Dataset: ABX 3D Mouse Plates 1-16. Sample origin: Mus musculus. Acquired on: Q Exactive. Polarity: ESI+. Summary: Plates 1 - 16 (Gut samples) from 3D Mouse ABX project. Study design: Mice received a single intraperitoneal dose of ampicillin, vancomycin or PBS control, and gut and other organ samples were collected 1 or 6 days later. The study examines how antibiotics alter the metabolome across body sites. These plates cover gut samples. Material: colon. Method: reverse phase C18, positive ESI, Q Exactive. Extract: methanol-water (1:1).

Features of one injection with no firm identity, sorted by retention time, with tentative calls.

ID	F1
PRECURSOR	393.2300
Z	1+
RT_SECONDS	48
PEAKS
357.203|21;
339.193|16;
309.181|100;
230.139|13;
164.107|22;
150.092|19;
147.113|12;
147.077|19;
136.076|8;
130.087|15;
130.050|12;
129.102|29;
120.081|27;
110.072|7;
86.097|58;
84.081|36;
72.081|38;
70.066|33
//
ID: Low-mass fragments fit 164.107 C10H14NO+, 150.092 C9H12NO+, 147.113 C6H15N2O2+, 147.077 C5H11N2O3+, 136.076 C8H10NO+, 130.087 C6H12NO2+, 130.050 C5H8NO3+, 120.081 C8H10N+, 110.072 C5H8N3+, 86.097 C5H12N+, 84.081 C5H10N+, 72.081 C4H10N+, 70.066 C4H8N+. Formula: undetermined. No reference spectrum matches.

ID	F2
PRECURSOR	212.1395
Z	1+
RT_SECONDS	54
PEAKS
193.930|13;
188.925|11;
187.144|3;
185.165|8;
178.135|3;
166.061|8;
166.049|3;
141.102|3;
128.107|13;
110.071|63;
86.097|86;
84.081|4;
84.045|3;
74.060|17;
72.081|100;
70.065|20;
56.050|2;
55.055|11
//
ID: Ion formula probably C10H18N3O2+. (p = 0.75).
Peaks: m/z 55.055 C4H7+ | m/z 70.065 C4H8N+ | m/z 72.081 C4H10N+ | m/z 74.060 C3H8NO+ | m/z 84.081 C5H10N+ | m/z 86.097 C5H12N+ | m/z 110.071 C5H8N3+ | m/z 128.107 C7H14NO+ (loss of C3H4N2O)

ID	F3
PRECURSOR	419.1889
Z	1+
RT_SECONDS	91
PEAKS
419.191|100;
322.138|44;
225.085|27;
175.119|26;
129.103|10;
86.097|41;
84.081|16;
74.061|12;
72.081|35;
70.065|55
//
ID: Low-mass fragments fit 129.103 C6H13N2O+, 86.097 C5H12N+, 84.081 C5H10N+, 74.061 C3H8NO+, 72.081 C4H10N+, 70.065 C4H8N+. Tentative formulas, best first: C15H27N6O8+ (100% of fragment height). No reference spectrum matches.

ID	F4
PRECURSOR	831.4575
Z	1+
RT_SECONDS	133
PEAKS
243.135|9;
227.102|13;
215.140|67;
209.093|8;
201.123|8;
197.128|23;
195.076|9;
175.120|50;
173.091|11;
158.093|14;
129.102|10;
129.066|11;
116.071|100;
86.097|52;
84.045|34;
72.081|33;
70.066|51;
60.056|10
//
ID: Low-mass fragments fit 129.102 C6H13N2O+, 129.066 C5H9N2O2+, 116.071 C5H10NO2+, 86.097 C5H12N+, 84.045 C4H6NO+, 72.081 C4H10N+, 70.066 C4H8N+. Formula: undetermined. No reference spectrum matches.

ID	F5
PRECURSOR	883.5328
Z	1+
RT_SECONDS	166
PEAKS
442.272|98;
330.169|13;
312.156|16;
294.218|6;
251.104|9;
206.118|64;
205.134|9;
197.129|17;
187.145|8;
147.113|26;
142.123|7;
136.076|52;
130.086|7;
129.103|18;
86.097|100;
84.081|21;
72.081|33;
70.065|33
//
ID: Ion formula probably C50H71N6O8+. A better scan would help confirm this. (p = 0.89).
Peaks: m/z 70.065 C4H8N+ | m/z 72.081 C4H10N+ | m/z 84.081 C5H10N+ | m/z 86.097 C5H12N+ | m/z 129.103 C6H13N2O+ | m/z 130.086 C6H12NO2+ | m/z 136.076 C8H10NO+ | m/z 142.123 C8H16NO+ | m/z 147.113 C6H15N2O2+ | m/z 187.145 C9H19N2O2+ | m/z 197.129 C10H17N2O2+ | m/z 205.134 C12H17N2O+ | m/z 206.118 C12H16NO2+ | m/z 294.218 C16H28N3O2+ | m/z 312.156 C14H22N3O5+ | m/z 442.272 C25H36N3O4+

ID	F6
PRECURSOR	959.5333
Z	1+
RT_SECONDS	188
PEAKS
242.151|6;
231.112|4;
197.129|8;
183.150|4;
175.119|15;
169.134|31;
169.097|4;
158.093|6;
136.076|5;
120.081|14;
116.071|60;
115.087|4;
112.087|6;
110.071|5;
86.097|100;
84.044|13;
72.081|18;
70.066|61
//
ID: Low-mass fragments fit 169.134 C9H17N2O+, 120.081 C8H10N+, 116.071 C5H10NO2+, 112.087 C5H10N3+, 86.097 C5H12N+, 84.044 C4H6NO+, 72.081 C4H10N+, 70.066 C4H8N+. Formula: undetermined. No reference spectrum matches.

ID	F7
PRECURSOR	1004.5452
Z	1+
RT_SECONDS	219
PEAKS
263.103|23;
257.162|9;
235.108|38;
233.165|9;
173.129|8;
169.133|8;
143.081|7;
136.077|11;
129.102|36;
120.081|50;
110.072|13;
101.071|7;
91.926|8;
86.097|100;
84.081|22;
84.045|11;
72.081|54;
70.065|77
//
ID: Low-mass fragments fit 173.129 C8H17N2O2+, 143.081 C6H11N2O2+, 129.102 C6H13N2O+, 120.081 C8H10N+, 110.072 C5H8N3+, 101.071 C4H9N2O+, 86.097 C5H12N+, 84.081 C5H10N+, 84.045 C4H6NO+, 72.081 C4H10N+, 70.065 C4H8N+. Formula: undetermined. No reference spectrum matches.

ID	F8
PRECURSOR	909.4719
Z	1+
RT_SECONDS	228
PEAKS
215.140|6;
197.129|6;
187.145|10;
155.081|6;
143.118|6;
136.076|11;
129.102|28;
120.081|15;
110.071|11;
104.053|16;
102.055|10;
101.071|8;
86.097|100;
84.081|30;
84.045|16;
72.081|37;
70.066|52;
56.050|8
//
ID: Low-mass fragments fit 155.081 C7H11N2O2+, 143.118 C7H15N2O+, 136.076 C8H10NO+, 129.102 C6H13N2O+, 120.081 C8H10N+, 110.071 C5H8N3+, 102.055 C4H8NO2+, 101.071 C4H9N2O+, 86.097 C5H12N+, 84.081 C5H10N+, 84.045 C4H6NO+, 72.081 C4H10N+, 70.066 C4H8N+, 56.050 C3H6N+. Formula: undetermined. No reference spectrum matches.

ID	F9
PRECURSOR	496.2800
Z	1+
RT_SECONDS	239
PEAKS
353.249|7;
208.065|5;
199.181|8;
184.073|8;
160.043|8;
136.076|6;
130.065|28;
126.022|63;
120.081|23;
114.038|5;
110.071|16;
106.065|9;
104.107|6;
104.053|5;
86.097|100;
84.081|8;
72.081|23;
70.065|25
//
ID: Low-mass fragments fit 136.076 C8H10NO+, 130.065 C9H8N+, 120.081 C8H10N+, 110.071 C5H8N3+, 106.065 C7H8N+, 104.107 C5H14NO+, 86.097 C5H12N+, 84.081 C5H10N+, 72.081 C4H10N+, 70.065 C4H8N+. Tentative formulas, best first: C28H38N3O5+ (87% of fragment height). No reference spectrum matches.

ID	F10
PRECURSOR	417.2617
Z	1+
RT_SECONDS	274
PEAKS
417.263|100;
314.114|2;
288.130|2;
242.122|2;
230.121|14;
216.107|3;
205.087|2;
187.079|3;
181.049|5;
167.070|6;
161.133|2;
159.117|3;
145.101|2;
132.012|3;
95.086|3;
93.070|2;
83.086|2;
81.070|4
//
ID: Low-mass fragments fit 161.133 C12H17+, 159.117 C12H15+, 145.101 C11H13+, 95.086 C7H11+, 93.070 C7H9+, 83.086 C6H11+, 81.070 C6H9+. Formula: undetermined. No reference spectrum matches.

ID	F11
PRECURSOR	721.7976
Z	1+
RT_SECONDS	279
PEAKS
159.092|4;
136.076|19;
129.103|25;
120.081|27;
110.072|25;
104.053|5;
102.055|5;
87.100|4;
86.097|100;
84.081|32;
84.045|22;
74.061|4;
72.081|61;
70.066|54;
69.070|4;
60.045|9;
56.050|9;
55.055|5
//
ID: Low-mass fragments fit 136.076 C8H10NO+, 129.103 C6H13N2O+, 120.081 C8H10N+, 110.072 C5H8N3+, 86.097 C5H12N+, 84.081 C5H10N+, 84.045 C4H6NO+, 72.081 C4H10N+, 70.066 C4H8N+, 60.045 C2H6NO+, 56.050 C3H6N+, 55.055 C4H7+. Formula: undetermined. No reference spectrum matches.

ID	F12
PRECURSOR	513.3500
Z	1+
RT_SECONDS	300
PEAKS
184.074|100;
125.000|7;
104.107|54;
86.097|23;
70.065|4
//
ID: Low-mass fragments fit 104.107 C5H14NO+, 86.097 C5H12N+. Formula: undetermined. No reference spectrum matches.

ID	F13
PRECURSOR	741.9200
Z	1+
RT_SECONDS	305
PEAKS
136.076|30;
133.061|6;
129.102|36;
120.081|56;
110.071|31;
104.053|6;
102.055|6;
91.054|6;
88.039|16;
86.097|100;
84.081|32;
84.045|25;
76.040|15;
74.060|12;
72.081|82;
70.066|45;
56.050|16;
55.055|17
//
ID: Low-mass fragments fit 136.076 C8H10NO+, 129.102 C6H13N2O+, 120.081 C8H10N+, 110.071 C5H8N3+, 102.055 C4H8NO2+, 91.054 C7H7+, 88.039 C3H6NO2+, 86.097 C5H12N+, 84.081 C5H10N+, 84.045 C4H6NO+, 76.040 C2H6NO2+, 74.060 C3H8NO+, 72.081 C4H10N+, 70.066 C4H8N+, 56.050 C3H6N+, 55.055 C4H7+. Formula: undetermined. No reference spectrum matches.

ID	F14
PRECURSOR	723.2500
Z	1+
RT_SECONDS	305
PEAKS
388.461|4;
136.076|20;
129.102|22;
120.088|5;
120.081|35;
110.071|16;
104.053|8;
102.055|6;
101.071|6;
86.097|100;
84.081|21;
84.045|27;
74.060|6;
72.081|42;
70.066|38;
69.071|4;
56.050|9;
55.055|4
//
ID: Low-mass fragments fit 136.076 C8H10NO+, 120.081 C8H10N+, 110.071 C5H8N3+, 102.055 C4H8NO2+, 101.071 C4H9N2O+, 86.097 C5H12N+, 84.081 C5H10N+, 84.045 C4H6NO+, 74.060 C3H8NO+, 72.081 C4H10N+, 70.066 C4H8N+, 56.050 C3H6N+. Formula: undetermined. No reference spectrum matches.

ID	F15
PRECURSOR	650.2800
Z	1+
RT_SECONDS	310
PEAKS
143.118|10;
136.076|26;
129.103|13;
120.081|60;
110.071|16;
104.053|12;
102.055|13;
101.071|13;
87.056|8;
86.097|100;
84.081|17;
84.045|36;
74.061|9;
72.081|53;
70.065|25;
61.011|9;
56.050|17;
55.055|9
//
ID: Low-mass fragments fit 143.118 C7H15N2O+, 136.076 C8H10NO+, 129.103 C6H13N2O+, 120.081 C8H10N+, 110.071 C5H8N3+, 102.055 C4H8NO2+, 101.071 C4H9N2O+, 87.056 C3H7N2O+, 86.097 C5H12N+, 84.081 C5H10N+, 84.045 C4H6NO+, 74.061 C3H8NO+, 72.081 C4H10N+, 70.065 C4H8N+, 56.050 C3H6N+, 55.055 C4H7+. Formula: undetermined. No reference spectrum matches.

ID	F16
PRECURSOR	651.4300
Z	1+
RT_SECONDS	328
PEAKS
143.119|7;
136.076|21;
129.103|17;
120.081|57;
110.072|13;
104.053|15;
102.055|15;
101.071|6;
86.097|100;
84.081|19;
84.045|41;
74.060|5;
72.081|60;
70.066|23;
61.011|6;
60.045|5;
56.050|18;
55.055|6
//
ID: Low-mass fragments fit 143.119 C7H15N2O+, 136.076 C8H10NO+, 129.103 C6H13N2O+, 120.081 C8H10N+, 110.072 C5H8N3+, 102.055 C4H8NO2+, 101.071 C4H9N2O+, 86.097 C5H12N+, 84.081 C5H10N+, 84.045 C4H6NO+, 74.060 C3H8NO+, 72.081 C4H10N+, 70.066 C4H8N+, 56.050 C3H6N+, 55.055 C4H7+. Formula: undetermined. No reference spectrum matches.

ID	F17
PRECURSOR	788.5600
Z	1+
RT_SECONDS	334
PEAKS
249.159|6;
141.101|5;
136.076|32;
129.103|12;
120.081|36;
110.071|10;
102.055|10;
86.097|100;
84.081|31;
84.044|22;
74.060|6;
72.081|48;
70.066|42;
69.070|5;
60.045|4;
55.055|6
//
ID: Low-mass fragments fit 136.076 C8H10NO+, 129.103 C6H13N2O+, 120.081 C8H10N+, 110.071 C5H8N3+, 102.055 C4H8NO2+, 86.097 C5H12N+, 84.081 C5H10N+, 84.044 C4H6NO+, 74.060 C3H8NO+, 72.081 C4H10N+, 70.066 C4H8N+, 55.055 C4H7+. Formula: undetermined. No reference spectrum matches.

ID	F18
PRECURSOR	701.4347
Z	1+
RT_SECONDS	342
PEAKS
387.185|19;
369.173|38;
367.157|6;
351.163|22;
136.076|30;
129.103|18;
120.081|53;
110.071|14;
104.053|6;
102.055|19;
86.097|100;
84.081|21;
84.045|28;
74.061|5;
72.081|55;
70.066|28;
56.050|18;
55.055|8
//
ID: Low-mass fragments fit 136.076 C8H10NO+, 129.103 C6H13N2O+, 120.081 C8H10N+, 110.071 C5H8N3+, 102.055 C4H8NO2+, 86.097 C5H12N+, 84.081 C5H10N+, 84.045 C4H6NO+, 74.061 C3H8NO+, 72.081 C4H10N+, 70.066 C4H8N+, 56.050 C3H6N+, 55.055 C4H7+. Tentative formulas, best first: C41H55F2N6O2+ (95% of fragment height). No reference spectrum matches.

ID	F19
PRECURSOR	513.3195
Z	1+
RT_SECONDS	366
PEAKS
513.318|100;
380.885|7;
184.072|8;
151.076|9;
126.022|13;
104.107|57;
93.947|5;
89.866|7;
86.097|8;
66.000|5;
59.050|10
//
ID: Low-mass fragments fit 151.076 C9H11O2+, 104.107 C5H14NO+, 86.097 C5H12N+, 59.050 C3H7O+. Formula: undetermined. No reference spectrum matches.

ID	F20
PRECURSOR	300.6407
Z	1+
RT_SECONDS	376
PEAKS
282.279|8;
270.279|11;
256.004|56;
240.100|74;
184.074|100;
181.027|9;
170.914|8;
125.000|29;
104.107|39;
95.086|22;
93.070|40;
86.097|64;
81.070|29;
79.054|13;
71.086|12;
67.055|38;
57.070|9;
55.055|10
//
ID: Low-mass fragments fit 95.086 C7H11+, 93.070 C7H9+, 86.097 C5H12N+, 81.070 C6H9+, 79.054 C6H7+, 71.086 C5H11+, 67.055 C5H7+, 57.070 C4H9+, 55.055 C4H7+. Formula: undetermined. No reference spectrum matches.

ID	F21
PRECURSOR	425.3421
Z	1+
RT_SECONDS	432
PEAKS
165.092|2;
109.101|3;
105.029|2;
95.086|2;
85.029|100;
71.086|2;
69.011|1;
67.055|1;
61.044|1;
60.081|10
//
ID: Low-mass fragments fit 85.029 C4H5O2+, 60.081 C3H10N+. Formula: undetermined. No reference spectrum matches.

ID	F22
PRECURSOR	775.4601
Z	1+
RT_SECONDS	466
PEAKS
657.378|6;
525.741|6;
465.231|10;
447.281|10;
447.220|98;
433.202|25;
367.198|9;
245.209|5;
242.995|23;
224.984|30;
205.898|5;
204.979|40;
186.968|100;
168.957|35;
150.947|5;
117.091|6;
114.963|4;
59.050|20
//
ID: Low-mass fragments fit 117.091 C6H13O2+, 59.050 C3H7O+. Formula: undetermined. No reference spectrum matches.

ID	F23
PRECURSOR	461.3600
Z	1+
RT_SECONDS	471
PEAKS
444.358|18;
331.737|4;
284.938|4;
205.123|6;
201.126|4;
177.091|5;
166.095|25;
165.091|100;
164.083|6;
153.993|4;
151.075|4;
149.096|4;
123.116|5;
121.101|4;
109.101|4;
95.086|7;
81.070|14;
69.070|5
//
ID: C29H49O4+; most likely C29H48O4 as [M+H]+. No structure assigned. Likely class: Prenol lipids. (p = 0.81).
Peaks: m/z 69.070 C5H9+ | m/z 81.070 C6H9+ | m/z 95.086 C7H11+ | m/z 123.116 C9H15+ | m/z 149.096 C10H13O+ | m/z 165.091 C10H13O2+ | m/z 177.091 C11H13O2+ | m/z 205.123 C13H17O2+
Chance of each structure for C29H48O4 [M+H]+: 13'-carboxy-alpha-tocopherol, Cc1c(C)c2c(c(C)c1O)CCC(C)(CCCC(C)CCCC(C)CCCC(C)C(=O)O)O2 (0.47) | Cc1c(O)cc2c(c1C)OC(C)(CCCC(C)C(CCC(C)CCCC(C)C)C(=O)O)CC2 (0.05) | none of these (0.48)
